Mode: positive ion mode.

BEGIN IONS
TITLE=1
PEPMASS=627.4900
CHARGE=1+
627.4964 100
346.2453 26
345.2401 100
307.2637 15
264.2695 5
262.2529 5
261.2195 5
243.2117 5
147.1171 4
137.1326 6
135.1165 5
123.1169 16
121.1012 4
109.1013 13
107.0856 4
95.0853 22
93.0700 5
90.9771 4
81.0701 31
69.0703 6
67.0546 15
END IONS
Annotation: Fragments with one fitting formula: 137.1326 C10H17+, 123.1169 C9H15+, 109.1013 C8H13+, 95.0853 C7H11+, 93.0700 C7H9+, 81.0701 C6H9+, 69.0703 C5H9+, 67.0546 C5H7+. No confident formula. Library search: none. Observed at 7.3 min.

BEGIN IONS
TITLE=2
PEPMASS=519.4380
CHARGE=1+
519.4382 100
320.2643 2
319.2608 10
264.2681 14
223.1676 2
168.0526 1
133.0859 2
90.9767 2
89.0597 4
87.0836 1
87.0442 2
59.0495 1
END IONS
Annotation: Fragments with one fitting formula: 89.0597 C4H9O2+, 87.0442 C4H7O2+, 59.0495 C3H7O+. No confident formula. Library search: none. Observed at 7.5 min.

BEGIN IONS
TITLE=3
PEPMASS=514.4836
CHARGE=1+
298.2824 19
297.2779 84 C19H37O2+
265.2522 100 C18H33O+
247.2420 88 C18H31+
201.1847 18 C12H25O2+
163.1483 17 C12H19+
149.1324 33 C11H17+
135.1167 48 C10H15+
125.0962 17 C8H13O+
123.1167 16 C9H15+
121.1012 27 C9H13+
111.1169 15 C8H15+
109.1014 21 C8H13+
101.0709 24
97.1010 25 C7H13+
95.0856 28 C7H11+
85.1013 15 C6H13+
83.0857 33 C6H11+
81.0702 25 C6H9+
71.0859 17 C5H11+
69.0701 21 C5H9+
57.0704 25 C4H9+
END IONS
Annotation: Tentative composition C31H64NO4+. Estimated probability 0.53. Observed at 7.5 min.

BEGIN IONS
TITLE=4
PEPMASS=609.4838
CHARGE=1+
609.4828 100 precursor
533.8151 6
345.0464 6
329.2444 50 C20H34NaO2+
327.3372 7
310.3103 9
282.2790 12
278.2839 9
99.1301 5
95.0857 7 C7H11+
77.8708 5
64.9776 5
57.0704 4 C4H9+
END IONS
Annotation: Ion C38H66NaO4+, likely [M+Na]+ of C38H66O4; structure open. Another ion of the same compound would help confirm this. Estimated probability 0.86. Observed at 7.6 min.

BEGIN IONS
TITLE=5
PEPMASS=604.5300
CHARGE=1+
307.2623 24 C20H35O2+
283.2629 22 C18H35O2+
263.2372 42 C18H31O+
245.2271 50 C18H29+
219.2111 18 C16H27+
163.1482 19 C12H19+
149.1324 26 C11H17+
147.1167 18 C11H15+
137.1323 19 C10H17+
135.1168 37 C10H15+
133.1011 21 C10H13+
123.1168 34 C9H15+
121.1009 27 C9H13+
109.1012 49 C8H13+
107.0853 18 C8H11+
97.1013 35 C7H13+
95.0856 100 C7H11+
93.0700 20 C7H9+
83.0856 30 C6H11+
81.0700 84 C6H9+
69.0702 26 C5H9+
67.0545 44 C5H7+
END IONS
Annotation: Ion C38H70NO4+, likely [M+NH4]+ of C38H66O4; structure open. Estimated probability 0.88. Observed at 7.6 min.
Possible structures for C38H66O4 [M+NH4]+ (probability): CCCCCC=CCC=CCCCCCCCC(=O)OC(C)OC(=O)CCCCCCCC=CCC=CCCCCC 0.13; CCCCCC=CCC=CCCCCCCCC(=O)OCCOC(=O)CCCCCCCC=CCC=CCCCCC 0.08; other 0.79

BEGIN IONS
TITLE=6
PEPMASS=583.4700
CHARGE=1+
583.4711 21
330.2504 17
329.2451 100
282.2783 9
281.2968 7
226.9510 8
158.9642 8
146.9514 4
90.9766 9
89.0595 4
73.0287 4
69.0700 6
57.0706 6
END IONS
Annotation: Fragments with one fitting formula: 69.0700 C5H9+, 57.0706 C4H9+. No confident formula. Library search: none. Observed at 7.6 min.

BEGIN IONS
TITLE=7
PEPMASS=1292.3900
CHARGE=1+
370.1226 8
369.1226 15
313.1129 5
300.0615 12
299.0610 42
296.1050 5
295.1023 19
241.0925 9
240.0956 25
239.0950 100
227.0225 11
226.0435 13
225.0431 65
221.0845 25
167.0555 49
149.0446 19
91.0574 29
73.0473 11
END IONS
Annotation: Reads as siloxane background ion. Estimated probability 0.95. Observed at 7.6 min.

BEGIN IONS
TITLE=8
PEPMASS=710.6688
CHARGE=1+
693.6576 7
692.6565 40 C44H86NO4+ loss of H2O
641.4986 6
552.8818 6
305.1669 5
298.2728 11 C18H36NO2+
281.2667 10
280.2635 45 C18H34NO+
263.2590 7
262.2533 55 C18H32N+
245.2249 6 C18H29+
109.1013 6 C8H13+
101.0712 44
95.0855 20 C7H11+
93.0696 6 C7H9+
91.0546 7 C7H7+
83.0855 6 C6H11+
81.0700 11 C6H9+
67.0546 7 C5H7+
60.0448 100 C2H6NO+
59.0608 10
57.0705 9 C4H9+
END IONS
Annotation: Ion C44H88NO5+, likely [M+H]+ of C44H87NO5; structure open. Estimated probability 0.82. Observed at 7.6 min.

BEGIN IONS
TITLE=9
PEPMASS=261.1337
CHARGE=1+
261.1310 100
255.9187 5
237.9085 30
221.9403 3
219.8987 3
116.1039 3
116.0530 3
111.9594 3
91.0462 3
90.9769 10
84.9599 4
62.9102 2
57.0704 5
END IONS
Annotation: Reads as inorganic or metal-containing ion. Estimated probability 0.80. Observed at 8.6 min.

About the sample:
Organism: Homo sapiens
MS platform: Q Exactive
Sample: material: feces; method: C18 reverse phase, positive ESI, Q Exactive; time: day 8; extract: ethanol-water (9:1)
